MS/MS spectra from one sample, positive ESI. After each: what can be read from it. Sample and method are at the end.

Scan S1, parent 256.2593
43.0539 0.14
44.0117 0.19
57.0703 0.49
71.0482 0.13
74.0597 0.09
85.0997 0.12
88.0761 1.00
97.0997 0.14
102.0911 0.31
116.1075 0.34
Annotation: Low-mass fragments fit 43.0539 C3H7+. It comes off at 499 s.

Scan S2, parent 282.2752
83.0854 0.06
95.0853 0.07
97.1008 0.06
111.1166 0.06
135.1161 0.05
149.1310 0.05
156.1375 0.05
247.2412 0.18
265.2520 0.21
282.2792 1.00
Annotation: Unknown. It comes off at 514 s.

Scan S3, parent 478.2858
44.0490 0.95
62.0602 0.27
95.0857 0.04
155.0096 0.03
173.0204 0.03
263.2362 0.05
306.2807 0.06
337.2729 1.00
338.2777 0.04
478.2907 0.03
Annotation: Low-mass fragments fit 62.0602 C2H8NO+, 44.0490 C2H6N+. It comes off at 412 s.

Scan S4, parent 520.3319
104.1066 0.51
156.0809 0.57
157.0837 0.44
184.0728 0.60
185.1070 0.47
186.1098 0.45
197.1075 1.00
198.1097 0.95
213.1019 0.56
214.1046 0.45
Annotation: Low-mass fragments fit 156.0809 C11H10N+, 104.1066 C5H14NO+. Often a marker: 104.1066 (choline); isomers are possible. It comes off at 417 s.

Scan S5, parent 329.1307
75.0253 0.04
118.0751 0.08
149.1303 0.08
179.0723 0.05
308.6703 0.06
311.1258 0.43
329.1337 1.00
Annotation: Tentative composition C18H21N2O2S+. A better scan would help confirm this. It comes off at 461 s.

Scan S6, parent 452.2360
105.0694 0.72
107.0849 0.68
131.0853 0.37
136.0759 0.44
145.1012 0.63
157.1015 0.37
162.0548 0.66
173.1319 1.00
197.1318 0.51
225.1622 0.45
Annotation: Formula candidates: C18H40NNaO8P+ (score 0.70, explains 100%). If right, neutral C18H40NO8P, [M+Na]+. Under C18H40NNaO8P+: main product ions: 197.1318 C15H17+, 173.1319 C13H17+, 162.0548 C9H8NO2+, 157.1015 C12H13+, 145.1012 C11H13+, 136.0759 C8H10NO+, 131.0853 C10H11+, 107.0849 C8H11+, 105.0694 C8H9+. It comes off at 422 s.

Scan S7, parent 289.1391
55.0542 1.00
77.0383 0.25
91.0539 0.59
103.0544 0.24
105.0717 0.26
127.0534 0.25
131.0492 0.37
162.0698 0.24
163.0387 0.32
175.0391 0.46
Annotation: Low-mass fragments fit 103.0544 C8H7+, 91.0539 C7H7+, 77.0383 C6H5+, 55.0542 C4H7+. Often a marker: 91.0539 (benzyl or tropylium); isomers are possible. It comes off at 395 s.

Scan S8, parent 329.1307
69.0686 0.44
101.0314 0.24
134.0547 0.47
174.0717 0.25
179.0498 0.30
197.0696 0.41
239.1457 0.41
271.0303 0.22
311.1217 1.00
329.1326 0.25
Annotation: Mass differences fit H2O to 311.1217. It comes off at 398 s.

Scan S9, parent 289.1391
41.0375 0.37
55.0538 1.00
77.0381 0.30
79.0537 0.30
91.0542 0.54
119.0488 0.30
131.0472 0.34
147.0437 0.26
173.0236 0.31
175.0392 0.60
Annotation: Low-mass fragments fit 91.0542 C7H7+, 79.0537 C6H7+, 77.0381 C6H5+, 55.0538 C4H7+, 41.0375 C3H5+. Often a marker: 91.0542 (benzyl or tropylium); isomers are possible. It comes off at 360 s.

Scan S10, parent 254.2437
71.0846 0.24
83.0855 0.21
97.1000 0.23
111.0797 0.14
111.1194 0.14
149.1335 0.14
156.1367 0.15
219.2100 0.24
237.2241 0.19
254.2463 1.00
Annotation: No confident match or formula. It comes off at 473 s.

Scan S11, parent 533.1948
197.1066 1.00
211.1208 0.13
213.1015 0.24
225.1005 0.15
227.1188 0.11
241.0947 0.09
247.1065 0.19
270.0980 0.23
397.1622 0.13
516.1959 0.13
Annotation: Formula candidates: C22H33N2O13+ (score 0.25, explains 96%). It comes off at 439 s.

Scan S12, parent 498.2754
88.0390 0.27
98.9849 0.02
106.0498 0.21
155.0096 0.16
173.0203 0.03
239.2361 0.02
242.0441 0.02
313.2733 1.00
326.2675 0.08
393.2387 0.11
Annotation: Low-mass fragments fit 106.0498 C3H8NO3+, 88.0390 C3H6NO2+. It comes off at 405 s.

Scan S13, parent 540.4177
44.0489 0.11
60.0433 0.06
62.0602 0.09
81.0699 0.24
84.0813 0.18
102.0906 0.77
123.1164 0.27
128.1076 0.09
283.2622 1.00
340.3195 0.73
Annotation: Formula candidates: C31H59NO4P+ (score 0.63, explains 95%). If right, neutral C31H58NO4P, [M+H]+. Under C31H59NO4P+: fragment formulas: 128.1076 C7H14NO+, 123.1164 C9H15+, 102.0906 C5H12NO+, 84.0813 C5H10N+, 81.0699 C6H9+, 62.0602 C2H8NO+, 60.0433 C2H6NO+, 44.0489 C2H6N+. It comes off at 495 s.

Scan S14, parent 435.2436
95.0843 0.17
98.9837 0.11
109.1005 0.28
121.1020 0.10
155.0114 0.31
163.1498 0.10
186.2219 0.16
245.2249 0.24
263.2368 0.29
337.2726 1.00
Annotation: Low-mass fragments fit 121.1020 C9H13+, 109.1005 C8H13+. It comes off at 428 s.

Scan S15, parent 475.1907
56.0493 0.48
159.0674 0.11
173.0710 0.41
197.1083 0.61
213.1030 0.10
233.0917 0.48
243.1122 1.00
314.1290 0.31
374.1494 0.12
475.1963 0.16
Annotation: Low-mass fragments fit 56.0493 C3H6N+. It comes off at 418 s.

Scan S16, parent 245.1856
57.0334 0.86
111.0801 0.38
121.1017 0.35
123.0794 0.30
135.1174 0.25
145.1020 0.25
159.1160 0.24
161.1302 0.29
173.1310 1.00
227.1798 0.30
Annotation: Low-mass fragments fit 57.0334 C3H5O+. It comes off at 502 s.

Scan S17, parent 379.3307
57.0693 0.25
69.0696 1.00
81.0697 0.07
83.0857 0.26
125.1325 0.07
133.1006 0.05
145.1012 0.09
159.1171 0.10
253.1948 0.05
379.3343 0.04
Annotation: Low-mass fragments fit 159.1171 C12H15+, 145.1012 C11H13+, 125.1325 C9H17+, 83.0857 C6H11+, 81.0697 C6H9+, 69.0696 C5H9+, 57.0693 C4H9+. It comes off at 521 s.

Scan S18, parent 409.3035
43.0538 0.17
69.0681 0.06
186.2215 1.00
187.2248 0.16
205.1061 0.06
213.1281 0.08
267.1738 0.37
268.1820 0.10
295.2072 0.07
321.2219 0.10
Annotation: Low-mass fragments fit 43.0538 C3H7+. It comes off at 506 s.

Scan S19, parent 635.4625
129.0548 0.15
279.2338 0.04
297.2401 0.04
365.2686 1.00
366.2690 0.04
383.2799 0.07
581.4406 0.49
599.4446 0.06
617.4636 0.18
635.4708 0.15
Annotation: Low-mass fragments fit 129.0548 C6H9O3+. Formula candidates: C36H63N2O7+ (score 0.21, explains 79%). It comes off at 398 s.

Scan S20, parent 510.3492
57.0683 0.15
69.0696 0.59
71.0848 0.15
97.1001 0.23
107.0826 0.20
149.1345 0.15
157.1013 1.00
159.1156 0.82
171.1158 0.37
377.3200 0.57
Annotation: Low-mass fragments fit 157.1013 C12H13+, 97.1001 C7H13+, 71.0848 C5H11+, 69.0696 C5H9+. It comes off at 452 s.

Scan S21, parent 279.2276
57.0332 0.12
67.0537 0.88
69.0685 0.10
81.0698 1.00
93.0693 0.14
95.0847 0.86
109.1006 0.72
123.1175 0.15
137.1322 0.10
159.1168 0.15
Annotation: Low-mass fragments fit 67.0537 C5H7+, 57.0332 C3H5O+. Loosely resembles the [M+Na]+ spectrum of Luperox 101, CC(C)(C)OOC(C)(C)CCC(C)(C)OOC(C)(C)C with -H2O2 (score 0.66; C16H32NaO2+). It comes off at 502 s.

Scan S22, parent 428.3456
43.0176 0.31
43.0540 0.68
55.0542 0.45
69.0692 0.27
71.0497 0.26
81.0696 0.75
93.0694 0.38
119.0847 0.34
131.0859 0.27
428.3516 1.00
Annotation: Low-mass fragments fit 131.0859 C10H11+, 119.0847 C9H11+, 93.0694 C7H9+, 81.0696 C6H9+, 71.0497 C4H7O+, 69.0692 C5H9+, 55.0542 C4H7+, 43.0540 C3H7+, 43.0176 C2H3O+. Formula candidates: C23H46N3O4+ (score 0.16, explains 92%). It comes off at 502 s.

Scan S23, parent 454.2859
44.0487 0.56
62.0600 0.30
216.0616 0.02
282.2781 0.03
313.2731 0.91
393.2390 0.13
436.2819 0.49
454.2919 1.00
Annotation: Low-mass fragments fit 62.0600 C2H8NO+, 44.0487 C2H6N+. It comes off at 419 s.

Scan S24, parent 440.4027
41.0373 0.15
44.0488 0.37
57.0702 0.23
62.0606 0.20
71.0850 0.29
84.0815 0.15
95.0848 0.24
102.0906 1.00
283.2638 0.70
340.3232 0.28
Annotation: Low-mass fragments fit 95.0848 C7H11+, 84.0815 C5H10N+, 71.0850 C5H11+, 62.0606 C2H8NO+, 57.0702 C4H9+, 44.0488 C2H6N+. It comes off at 488 s.

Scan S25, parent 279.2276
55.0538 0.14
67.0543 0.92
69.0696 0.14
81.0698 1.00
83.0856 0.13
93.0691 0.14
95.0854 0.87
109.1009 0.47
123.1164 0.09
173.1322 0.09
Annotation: Low-mass fragments fit 83.0856 C6H11+, 69.0696 C5H9+, 67.0543 C5H7+, 55.0538 C4H7+. Formula candidates: C13H31N2O4+ (score 0.14, explains 84%). It comes off at 432 s.

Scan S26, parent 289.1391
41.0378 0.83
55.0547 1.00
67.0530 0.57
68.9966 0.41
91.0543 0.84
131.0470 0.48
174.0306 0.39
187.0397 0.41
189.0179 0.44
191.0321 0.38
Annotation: Low-mass fragments fit 91.0543 C7H7+, 55.0547 C4H7+, 41.0378 C3H5+. Often a marker: 91.0543 (benzyl or tropylium); isomers are possible. Formula candidates: C12H21N2O6+ (score 0.29, explains 63%). It comes off at 445 s.

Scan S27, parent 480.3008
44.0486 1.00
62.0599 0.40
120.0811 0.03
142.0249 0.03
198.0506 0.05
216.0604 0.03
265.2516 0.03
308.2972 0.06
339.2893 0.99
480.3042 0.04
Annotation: Low-mass fragments fit 62.0599 C2H8NO+, 44.0486 C2H6N+. It comes off at 433 s.

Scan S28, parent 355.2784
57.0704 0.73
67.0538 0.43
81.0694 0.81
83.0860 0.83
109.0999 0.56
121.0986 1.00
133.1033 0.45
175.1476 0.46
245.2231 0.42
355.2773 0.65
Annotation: Low-mass fragments fit 83.0860 C6H11+, 81.0694 C6H9+, 67.0538 C5H7+, 57.0704 C4H9+. It comes off at 494 s.

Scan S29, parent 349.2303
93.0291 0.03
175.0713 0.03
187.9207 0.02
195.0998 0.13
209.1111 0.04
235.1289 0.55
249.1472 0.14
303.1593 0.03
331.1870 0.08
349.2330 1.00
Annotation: Formula candidates: C16H33N2O6+ (score 0.16, explains 63%). It comes off at 524 s.

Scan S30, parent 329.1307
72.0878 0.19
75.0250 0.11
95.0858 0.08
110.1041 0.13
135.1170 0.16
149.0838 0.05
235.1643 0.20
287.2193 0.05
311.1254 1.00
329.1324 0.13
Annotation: Low-mass fragments fit 135.1170 C10H15+, 95.0858 C7H11+. It comes off at 524 s.

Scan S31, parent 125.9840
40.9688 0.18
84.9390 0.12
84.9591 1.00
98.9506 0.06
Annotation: Reads as inorganic or metal-containing ion. Estimated probability 0.80. It comes off at 455 s.

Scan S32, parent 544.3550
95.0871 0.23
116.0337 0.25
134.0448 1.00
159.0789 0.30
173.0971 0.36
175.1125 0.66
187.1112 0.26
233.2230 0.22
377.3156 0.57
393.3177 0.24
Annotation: Low-mass fragments fit 116.0337 C4H6NO3+. It comes off at 489 s.

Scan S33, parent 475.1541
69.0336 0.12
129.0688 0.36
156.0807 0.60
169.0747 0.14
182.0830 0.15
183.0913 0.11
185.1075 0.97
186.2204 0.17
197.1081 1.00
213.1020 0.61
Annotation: Low-mass fragments fit 156.0807 C11H10N+. Formula candidates: C19H27N2O12+ (score 0.23, explains 89%). It comes off at 430 s.

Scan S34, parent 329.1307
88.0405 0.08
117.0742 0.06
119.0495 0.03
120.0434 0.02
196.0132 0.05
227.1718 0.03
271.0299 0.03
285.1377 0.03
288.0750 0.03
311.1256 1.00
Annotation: Tentative composition C18H21N2O2S+. A better scan would help confirm this. Some main peaks are unassigned, so the spectrum may be mixed. It comes off at 361 s.

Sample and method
Organism: Penicillium atrosanguineum
Instrument: 6545 Q-TOF LC/MS
Preparation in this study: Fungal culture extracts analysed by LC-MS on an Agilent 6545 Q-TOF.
Project: Phoenicin switch: Penicillium atrosanguineum on various growth media
Repository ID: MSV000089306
